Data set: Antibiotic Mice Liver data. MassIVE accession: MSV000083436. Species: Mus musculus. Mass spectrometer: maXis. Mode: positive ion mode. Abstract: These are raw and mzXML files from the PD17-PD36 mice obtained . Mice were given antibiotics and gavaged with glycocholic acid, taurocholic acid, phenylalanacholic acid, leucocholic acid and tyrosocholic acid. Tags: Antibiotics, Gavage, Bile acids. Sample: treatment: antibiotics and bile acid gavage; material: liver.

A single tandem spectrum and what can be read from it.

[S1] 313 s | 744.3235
84.0426 20
86.0970 32 C5H12N+
120.0792 100
129.1017 33 C6H13N2O+
130.0626 12
136.0758 48 C8H10NO+
143.1170 28 C7H15N2O+
159.0910 22 C10H11N2+
171.1110 16
173.1261 14
186.1250 13
187.1024 13
197.1245 25 C5H17N4O4+
199.1035 11 C4H15N4O5+
200.1403 17
201.1222 26 C9H17N2O3+
213.1579 15
227.1036 15 C13H13N3O+•
242.1880 11
243.1321 13
254.1486 14 C12H20N3O3+
293.1073 11
304.0936 11
325.1782 10 C21H25O3+
326.1700 10 C15H24N3O5+
338.1417 13
431.2146 10
531.6115 15
Annotation: Tentative composition C39H46N5O10+.
